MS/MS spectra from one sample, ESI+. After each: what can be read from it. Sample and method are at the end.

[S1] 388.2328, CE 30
high, >50%: m/z 88.1119 [C5H14N+] 129.0542 [C6H9O3+]
mid, 10-50%: m/z 71.0852 [C5H11+] 111.0441 [C6H7O2+] 147.0648 [C6H11O4+] 198.9541
low, <10%: m/z 52.9897 93.9505 156.0075 377.9272
-> Ion formula probably C19H34NO7+. Estimated probability 0.62. The spectrum may be mixed. Retention time: 5.6 min.

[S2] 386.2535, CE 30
high, >50%: m/z 88.1120 [C5H14N+]
mid, 10-50%: m/z 102.1271 [C6H16N+] 109.1011 [C8H13+] 162.0897 307.9776
-> Ion formula probably C20H36NO6+. Estimated probability 0.72. The spectrum may be mixed. Retention time: 5.6 min.

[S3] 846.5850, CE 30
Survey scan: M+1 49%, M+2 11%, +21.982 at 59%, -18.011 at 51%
high, >50%: m/z 184.0731 [C5H15NO4P+]
mid, 10-50%: m/z 185.0763
-> Ion formula probably C45H85NO11P+. This scan alone may not settle the call. Estimated probability 0.70. Retention time: 5.6 min.

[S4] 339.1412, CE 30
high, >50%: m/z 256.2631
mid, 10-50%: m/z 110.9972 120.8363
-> The ion is C15H24NaO7+. This ion alone may not settle the call. The spectrum may be mixed. Retention time: 5.6 min.

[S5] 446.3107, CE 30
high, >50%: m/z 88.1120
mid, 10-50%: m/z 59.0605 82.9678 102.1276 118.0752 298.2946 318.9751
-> Small ions: 102.1276 C6H16N+, 88.1120 C5H14N+, 59.0605 C2H7N2+. No formula scored well. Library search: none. The spectrum may be mixed. Retention time: 5.6 min.

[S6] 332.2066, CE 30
high, >50%: m/z 84.9383 88.1122 [C5H14N+] 169.0853 [C9H13O3+] 196.9945
-> Ion formula probably C16H30NO6+. This scan alone may not settle the call. Estimated probability 0.83. The spectrum may be mixed. Retention time: 5.6 min.

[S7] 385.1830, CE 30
high, >50%: m/z 59.0604 88.1116 89.9803 97.0648 [C6H9O+] 109.0645 [C7H9O+] 137.0565 [C6H10NaO2+]
-> Ion formula probably C17H30NaO8+. This ion alone may not settle the call. Estimated probability 0.74. The spectrum may be mixed. Retention time: 5.6 min.

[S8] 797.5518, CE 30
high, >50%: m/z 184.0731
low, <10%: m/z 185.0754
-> Probably PC 36:5;O, C44H78NO9P, as [M+H]+. The selected precursor is its M+1 isotope peak. Estimated probability 0.80. Retention time: 5.6 min.

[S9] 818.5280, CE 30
high, >50%: m/z 184.0730
mid, 10-50%: m/z 123.1167 [C9H15+] 166.1586 [C11H20N+] 800.5324 801.0363
low, <10%: m/z 120.0578 184.1690 [C11H22NO+] 202.1069 [C9H16NO4+] 367.2597 635.4644
-> Ion formula probably C44H78NNaO9P+. This ion alone may not settle the call. Estimated probability 0.74. The spectrum may be mixed. Retention time: 5.6 min.

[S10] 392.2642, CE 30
high, >50%: m/z 149.0230 [C8H5O3+]
mid, 10-50%: m/z 57.0697 [C4H9+] 71.0853 [C5H11+] 150.0263 167.0336 [C8H7O4+]
low, <10%: m/z 72.0888 168.0373
-> Ion formula probably C19H38NO7+. This ion alone may not settle the call. Estimated probability 0.80. The spectrum may be mixed. Retention time: 5.6 min.

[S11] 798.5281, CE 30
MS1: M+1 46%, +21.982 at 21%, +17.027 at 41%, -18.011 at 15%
high, >50%: m/z 184.0730 [C5H15NO4P+]
low, <10%: m/z 86.0963 [C5H12N+]
-> C43H77NO10P+; most likely C43H76NO10P as [M+H]+. No structure assigned. Estimated probability 0.87. Retention time: 5.6 min.
Candidates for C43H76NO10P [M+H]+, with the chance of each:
  CCCCCCCCCCCCCCC(=O)OCC(COP(=O)([O-])OCC[N+](C)(C)C)OC(=O)CCCC=CCC1C=CC(=O)C1C=CC(O)CCCCC 15%
  CCCCCCCCCCCCCCC(=O)OC(COC(=O)CCCC=CCC1C=CC(=O)C1C=CC(O)CCCCC)COP(=O)([O-])OCC[N+](C)(C)C 7%
  something else 78%

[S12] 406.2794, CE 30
high, >50%: m/z 52.9542 88.1119 [C5H14N+]
mid, 10-50%: m/z 99.0440 [C5H7O2+] 109.9797 113.0590 [C6H9O2+] 238.0970 345.2130
-> Ion formula probably C20H40NO7+. This ion alone may not settle the call. Estimated probability 0.75. The spectrum may be mixed. Retention time: 5.6 min.

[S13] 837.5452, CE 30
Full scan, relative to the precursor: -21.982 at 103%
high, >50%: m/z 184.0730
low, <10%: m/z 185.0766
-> Tentatively the lipid PC 38:7;O2 (C46H78NO10P, [M+H]+). The selected precursor is its M+1 isotope peak. Estimated probability 0.67. Retention time: 5.6 min.

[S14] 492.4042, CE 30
high, >50%: m/z 102.1274 [C6H16N+]
mid, 10-50%: m/z 84.9559 88.1118 [C5H14N+] 99.0444 [C5H7O2+] 115.0747 [C6H11O2+] 169.1986 261.1193 363.1632
-> Ion formula probably C30H54NO4+. Estimated probability 0.61. The spectrum may be mixed. Retention time: 5.6 min.

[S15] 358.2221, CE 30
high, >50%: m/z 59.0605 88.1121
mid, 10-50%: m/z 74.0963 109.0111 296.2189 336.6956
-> Ion formula probably C18H32NO6+. This ion alone may not settle the call. The spectrum may be mixed. Retention time: 5.6 min.

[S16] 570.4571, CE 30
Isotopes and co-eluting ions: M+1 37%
high, >50%: m/z 89.0595 [C4H9O2+] 133.0858 [C6H13O3+]
mid, 10-50%: m/z 69.9226 177.1120 [C8H17O4+]
-> C29H64NO9+; most likely C29H60O9 as [M+NH4]+. No structure assigned. Estimated probability 0.72. Retention time: 5.6 min.

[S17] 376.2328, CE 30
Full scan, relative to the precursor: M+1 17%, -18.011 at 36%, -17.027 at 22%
high, >50%: m/z 59.0604 88.1122 [C5H14N+]
mid, 10-50%: m/z 81.0744 97.0651 [C6H9O+] 367.8402
-> The ion is C18H34NO7+. This scan alone may not settle the call. Estimated probability 0.92. Retention time: 5.6 min.

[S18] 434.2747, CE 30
high, >50%: m/z 88.1120 [C5H14N+]
mid, 10-50%: m/z 74.0965 [C4H12N+] 99.0438 [C5H7O2+] 149.0226 [C8H5O3+] 246.1088
-> Ion formula probably C21H40NO8+. This scan alone may not settle the call. Estimated probability 0.83. The spectrum may be mixed. Retention time: 5.6 min.

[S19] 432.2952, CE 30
high, >50%: m/z 88.1117 [C5H14N+]
mid, 10-50%: m/z 59.0490 [C3H7O+] 59.0605 99.0438 [C5H7O2+] 102.1277 [C6H16N+] 159.0656 [C7H11O4+] 355.2818
-> Ion formula probably C22H42NO7+. This scan alone may not settle the call. Estimated probability 0.72. The spectrum may be mixed. Retention time: 5.6 min.

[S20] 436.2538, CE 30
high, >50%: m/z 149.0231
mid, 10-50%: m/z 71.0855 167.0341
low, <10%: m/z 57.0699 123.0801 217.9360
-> Small ions: 71.0855 C5H11+, 57.0699 C4H9+. No formula scored well. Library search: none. The spectrum may be mixed. Retention time: 5.6 min.

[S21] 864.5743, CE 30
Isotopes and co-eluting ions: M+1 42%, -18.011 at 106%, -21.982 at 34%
high, >50%: m/z 184.0732 [C5H15NO4P+]
-> [M+H]+ of C48H82NO10P; a weak lead is CCCCCC=CCC(O)C=CC=CCC=CCCCC(=O)OC(COC(=O)CCCCCCCCCCc1oc(CCC)c(C)c1C)COP(=O)([O-])OCC[N+](C)(C)C or something close to it. Estimated probability 0.51. Retention time: 5.6 min.

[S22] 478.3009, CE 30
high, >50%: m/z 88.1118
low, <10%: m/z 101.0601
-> Small ions: 88.1118 C5H14N+. Candidate ion formulas, none certain: C23H44NO9+, score 0.79. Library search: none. The spectrum may be mixed. Retention time: 5.6 min.

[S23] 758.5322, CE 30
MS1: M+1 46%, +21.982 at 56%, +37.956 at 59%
high, >50%: m/z 184.0732 [C5H15NO4P+]
-> Ion formula probably C41H77NO9P+. Retention time: 5.6 min.

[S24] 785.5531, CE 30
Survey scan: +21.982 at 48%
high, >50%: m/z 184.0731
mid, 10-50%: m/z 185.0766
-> Ion formula probably C43H79NO9P+. Retention time: 5.6 min.

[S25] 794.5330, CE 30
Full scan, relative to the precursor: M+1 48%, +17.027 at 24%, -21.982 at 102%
high, >50%: m/z 184.0730 [C5H15NO4P+]
low, <10%: m/z 86.0963 [C5H12N+] 184.0523
-> Tentatively the lipid PC 36:6;O (C44H76NO9P, [M+H]+). Estimated probability 0.65. Retention time: 5.6 min.

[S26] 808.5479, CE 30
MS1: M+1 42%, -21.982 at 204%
high, >50%: m/z 184.0732 [C5H15NO4P+]
mid, 10-50%: m/z 625.4799
low, <10%: m/z 86.0965 [C5H12N+] 749.4768 808.5439 [precursor]
-> Ion formula probably C45H79NO9P+. Retention time: 5.6 min.

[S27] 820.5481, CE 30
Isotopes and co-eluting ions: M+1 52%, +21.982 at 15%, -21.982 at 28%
high, >50%: m/z 184.0731 [C5H15NO4P+]
low, <10%: m/z 86.0963 [C5H12N+] 123.1165 [C9H15+]
-> Probably PC 38:7;O, C46H78NO9P, as [M+H]+. Estimated probability 0.86. Retention time: 5.6 min.

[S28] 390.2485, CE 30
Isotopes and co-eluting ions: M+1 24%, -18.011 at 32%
high, >50%: m/z 149.0231 [C8H5O3+]
mid, 10-50%: m/z 71.0855 [C5H11+] 167.0336 [C8H7O4+]
low, <10%: m/z 57.0698 [C4H9+] 88.1119 [C5H14N+]
-> Ion formula probably C19H36NO7+. This ion alone may not settle the call. Estimated probability 0.59. Retention time: 5.6 min.

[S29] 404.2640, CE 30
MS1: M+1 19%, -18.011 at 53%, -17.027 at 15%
high, >50%: m/z 88.1121 [C5H14N+]
mid, 10-50%: m/z 76.0065 178.1517 200.1499
-> Ion formula probably C20H38NO7+. This scan alone may not settle the call. Estimated probability 0.89. Retention time: 5.6 min.

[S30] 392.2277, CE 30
high, >50%: m/z 149.0231 [C8H5O3+]
mid, 10-50%: m/z 71.0853 [C5H11+] 150.0265 167.0337 [C8H7O4+]
low, <10%: m/z 57.0699 [C4H9+] 88.1122 [C5H14N+] 168.0374
-> Ion formula probably C18H34NO8+. This ion alone may not settle the call. Estimated probability 0.74. The spectrum may be mixed. Retention time: 5.6 min.

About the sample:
Organism: Caenorhabditis elegans
Acquired on: Thermo Orbitrap ID-X Tribrid
Genotype: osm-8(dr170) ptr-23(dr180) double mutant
Material: whole worms (day 1 adults)
Method: positive mode lipidomics, C18
Medium: NGM plates with OP50, 51 mM NaCl
Time: day 1 adult
This injection: sample source: C.Elegans tissue
Title: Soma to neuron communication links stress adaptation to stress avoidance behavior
